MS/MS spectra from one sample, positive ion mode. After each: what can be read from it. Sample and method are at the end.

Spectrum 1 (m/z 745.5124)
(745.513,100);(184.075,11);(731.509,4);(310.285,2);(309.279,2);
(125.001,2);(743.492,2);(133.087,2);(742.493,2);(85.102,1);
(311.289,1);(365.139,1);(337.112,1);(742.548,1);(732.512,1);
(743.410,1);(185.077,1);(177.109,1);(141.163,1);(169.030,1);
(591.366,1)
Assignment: By mass alone: 141.163 C10H21+, 85.102 C6H13+. Observed at 509 s.

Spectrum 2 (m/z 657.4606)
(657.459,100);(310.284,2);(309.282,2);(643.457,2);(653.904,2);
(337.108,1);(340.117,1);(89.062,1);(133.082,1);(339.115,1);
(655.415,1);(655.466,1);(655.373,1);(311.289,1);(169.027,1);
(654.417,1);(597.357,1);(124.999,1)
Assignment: Ion formula probably C34H66NaO10+. A better scan would help confirm this. Observed at 512 s.

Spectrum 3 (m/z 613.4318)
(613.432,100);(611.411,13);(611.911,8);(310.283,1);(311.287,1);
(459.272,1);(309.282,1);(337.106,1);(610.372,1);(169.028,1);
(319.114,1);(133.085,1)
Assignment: The ion is C32H62NaO9+. This ion alone may not settle the call. Observed at 512 s.

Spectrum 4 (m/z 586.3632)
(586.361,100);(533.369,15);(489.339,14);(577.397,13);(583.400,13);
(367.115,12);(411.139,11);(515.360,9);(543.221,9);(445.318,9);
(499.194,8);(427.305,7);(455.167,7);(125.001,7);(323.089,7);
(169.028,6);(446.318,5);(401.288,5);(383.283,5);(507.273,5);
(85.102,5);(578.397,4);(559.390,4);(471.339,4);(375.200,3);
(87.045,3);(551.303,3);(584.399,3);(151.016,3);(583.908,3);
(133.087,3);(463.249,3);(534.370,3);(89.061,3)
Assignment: Neutral losses: C8H13NO5 to 383.283. By mass alone: 89.061 C4H9O2+, 87.045 C4H7O2+, 85.102 C6H13+. Observed at 515 s.

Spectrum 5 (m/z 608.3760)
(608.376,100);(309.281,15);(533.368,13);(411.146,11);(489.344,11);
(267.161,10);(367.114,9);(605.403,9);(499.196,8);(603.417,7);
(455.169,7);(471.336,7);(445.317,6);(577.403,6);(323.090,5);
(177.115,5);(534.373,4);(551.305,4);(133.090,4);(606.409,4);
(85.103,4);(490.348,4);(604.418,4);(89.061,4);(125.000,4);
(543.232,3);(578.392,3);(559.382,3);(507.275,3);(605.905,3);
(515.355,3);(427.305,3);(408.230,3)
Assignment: By mass alone: 89.061 C4H9O2+, 85.103 C6H13+. Observed at 516 s.

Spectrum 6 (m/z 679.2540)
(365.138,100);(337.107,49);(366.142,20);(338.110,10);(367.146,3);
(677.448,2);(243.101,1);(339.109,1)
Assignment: Tentative formulas, best first: C40H39O10+ (score 0.12, explains 96%). Observed at 520 s.

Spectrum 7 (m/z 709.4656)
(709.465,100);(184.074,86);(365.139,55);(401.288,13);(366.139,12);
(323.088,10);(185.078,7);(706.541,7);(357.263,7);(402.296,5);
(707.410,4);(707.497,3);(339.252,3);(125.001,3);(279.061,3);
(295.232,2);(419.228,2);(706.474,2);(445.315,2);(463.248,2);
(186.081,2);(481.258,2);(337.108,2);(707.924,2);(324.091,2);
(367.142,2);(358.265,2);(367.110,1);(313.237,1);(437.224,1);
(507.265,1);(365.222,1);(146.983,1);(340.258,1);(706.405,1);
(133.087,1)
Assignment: Ion formula probably C37H71KN2O6P+. This ion alone may not settle the call. Observed at 522 s.

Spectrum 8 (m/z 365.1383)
(365.138,100) precursor;(145.102,21) C11H13+;(159.119,18) C12H15+;(133.102,11) C10H13+;(95.086,10) C7H11+;
(109.100,7) C8H13+;(131.089,6);(81.072,6) C6H9+;(147.116,6) C11H15+;(105.070,5) C8H9+;
(173.134,5);(93.071,5) C7H9+;(146.105,4);(213.165,4);(185.134,4) C14H17+;
(157.102,4) C12H13+;(241.198,4);(161.130,3);(243.098,3);(121.101,3) C9H13+;
(123.118,3);(91.056,3) C7H7+;(119.087,3) C9H11+;(160.126,3);(149.136,3);
(227.183,3);(255.212,3);(117.073,3);(105.034,3) C7H5O+;(163.080,2);
(171.117,2) C13H15+;(143.084,2) C11H11+;(199.150,2)
Assignment: Ion formula probably C22H21O5+. Observed at 526 s.

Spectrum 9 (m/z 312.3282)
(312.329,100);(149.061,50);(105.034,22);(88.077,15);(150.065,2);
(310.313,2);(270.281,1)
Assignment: The ion is C20H42NO+. A better scan would help confirm this. Observed at 534 s.

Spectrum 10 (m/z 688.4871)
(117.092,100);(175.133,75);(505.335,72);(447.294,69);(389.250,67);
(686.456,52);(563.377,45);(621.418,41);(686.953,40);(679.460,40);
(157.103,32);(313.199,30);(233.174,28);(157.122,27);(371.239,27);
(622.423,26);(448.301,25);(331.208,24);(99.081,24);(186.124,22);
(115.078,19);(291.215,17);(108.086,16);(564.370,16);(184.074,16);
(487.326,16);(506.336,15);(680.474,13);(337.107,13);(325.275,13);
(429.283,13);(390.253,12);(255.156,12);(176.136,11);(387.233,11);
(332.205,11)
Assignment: Tentative formulas, best first: C35H72NNaO8P+ (score 0.30, explains 85%); C37H71NO8P+ (score 0.10, explains 85%). Observed at 541 s.

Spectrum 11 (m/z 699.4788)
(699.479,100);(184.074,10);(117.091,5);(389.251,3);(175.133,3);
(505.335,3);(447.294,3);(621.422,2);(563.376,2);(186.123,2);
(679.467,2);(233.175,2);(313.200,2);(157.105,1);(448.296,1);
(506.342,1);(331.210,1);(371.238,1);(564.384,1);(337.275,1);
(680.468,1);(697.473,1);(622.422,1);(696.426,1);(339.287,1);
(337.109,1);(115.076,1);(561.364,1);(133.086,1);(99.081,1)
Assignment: Ion formula probably C38H69NO8P+. The selected precursor is its M+1 isotope peak. Observed at 543 s.

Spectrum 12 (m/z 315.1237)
(149.060,100) C9H9O2+;(105.034,35) C7H5O+;(150.064,10);(313.330,3);(312.325,3);
(106.037,3);(77.039,2);(312.364,2);(313.368,1)
Assignment: [M+H]+ of C18H18O5; probably Diethylene glycol dibenzoate, O=C(OCCOCCOC(=O)c1ccccc1)c1ccccc1 or a near isomer. Observed at 550 s.
Possible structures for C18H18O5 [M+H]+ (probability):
Diethylene glycol dibenzoate, O=C(OCCOCCOC(=O)c1ccccc1)c1ccccc1 (0.42)
not listed (0.58)

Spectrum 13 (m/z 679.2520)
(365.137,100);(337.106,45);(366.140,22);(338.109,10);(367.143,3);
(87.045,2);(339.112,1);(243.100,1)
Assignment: Tentative formulas, best first: C40H39O10+ (score 0.20, explains 100%). Observed at 552 s.

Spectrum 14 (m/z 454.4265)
(270.316,100) C18H40N+;(184.133,68) C10H18NO2+;(138.127,44) C9H16N+;(166.123,32) C10H16NO+;(408.422,30) C27H54NO+ (loss of CH2O2);
(436.417,20) C28H54NO2+ (loss of H2O);(452.517,16);(268.299,16) C18H38N+;(149.061,15);(271.319,14);
(409.423,11);(121.103,8) C9H13+;(437.417,7);(185.136,6);(85.102,6) C6H13+;
(105.033,5) C7H5O+;(139.133,5);(81.072,4);(269.306,4);(93.070,3)
Assignment: [M+H]+ of C28H55NO3; a weak lead is 10-(octadecylamino)-10-oxodecanoic acid, CCCCCCCCCCCCCCCCCCNC(=O)CCCCCCCCC(=O)O or something close to it. Class: Fatty Acyls. A better scan would help confirm this. Observed at 554 s.
Possible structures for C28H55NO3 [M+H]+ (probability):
10-(octadecylamino)-10-oxodecanoic acid, CCCCCCCCCCCCCCCCCCNC(=O)CCCCCCCCC(=O)O (0.63)
not listed (0.37)

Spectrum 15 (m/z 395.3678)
(159.117,100) C12H15+;(145.102,96) C11H13+;(395.368,79) precursor;(147.117,65) C11H15+;(133.101,54) C10H13+;
(131.085,31) C10H11+;(81.071,28) C6H9+;(157.102,27) C12H13+;(95.086,27) C7H11+;(173.132,26) C13H17+;
(105.071,25) C8H9+;(109.101,22) C8H13+;(107.087,21) C8H11+;(199.148,20) C15H19+;(161.133,20) C12H17+;
(117.069,18) C9H9+;(135.118,18) C10H15+;(119.085,17) C9H11+;(213.165,16) C16H21+;(123.118,15) C9H15+;
(160.121,14);(185.133,13) C14H17+;(187.148,12) C14H19+;(91.055,12) C7H7+;(146.105,11);
(121.101,11) C9H13+;(241.195,11) C18H25+;(137.132,11) C10H17+;(149.134,11) C11H17+;(143.085,11) C11H11+;
(201.165,10) C15H21+;(227.179,9) C17H23+;(93.070,9) C7H9+;(275.276,9) C20H35+;(171.117,9) C13H15+;
(163.148,8) C12H19+
Assignment: Ion formula probably C29H47+. Class: Steroids and steroid derivatives. Observed at 556 s.
Possible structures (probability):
Ikshusterol, CCC(CCC(C)C1CCC2C3C(O)C=C4CC(O)CCC4(C)C3CCC12C)C(C)C as [M+H-2H2O]+ (0.19)
Stigmast-4-ene-3,6-diol, CCC(CCC(C)C1CCC2C3CC(O)C4=CC(O)CCC4(C)C3CCC12C)C(C)C as [M+H-2H2O]+ (0.04)
CCC(CCC(C)C1CCC2C3C=CC4=CC=CCC4(C)C3CCC12C)C(C)C as [M+H]+ (0.04)
not listed (0.73)

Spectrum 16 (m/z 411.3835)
(109.102,100) C8H13+;(159.115,26);(161.134,21) C12H17+;(395.366,11);(173.132,11) C13H17+;
(121.101,10) C9H13+;(107.085,10) C8H11+;(213.165,9);(67.055,9) C5H7+;(147.118,8) C11H15+;
(123.117,8) C9H15+;(110.105,8);(135.117,8) C10H15+;(133.103,7) C10H13+;(105.071,7) C8H9+;
(199.149,7);(95.084,7) C7H11+;(255.212,7);(163.148,6) C12H19+;(185.133,5);
(175.148,4) C13H19+;(396.378,4);(201.164,4) C15H21+;(171.118,4);(131.084,4);
(149.060,4);(162.137,4);(157.104,3);(187.147,3)
Assignment: Likely formula C26H50O3 ([M+H]+, ion C26H51O3+). A better scan would help confirm this. Observed at 558 s.

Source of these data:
Organism: Homo sapiens
Mass spectrometer: maXis
Preparation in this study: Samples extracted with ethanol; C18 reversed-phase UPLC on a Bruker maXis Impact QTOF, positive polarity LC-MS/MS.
Material: oral cavity swab
Method: C18 RP-UPLC maXis Impact positive mode
Clinical group: healthy late preterm infant
Accession: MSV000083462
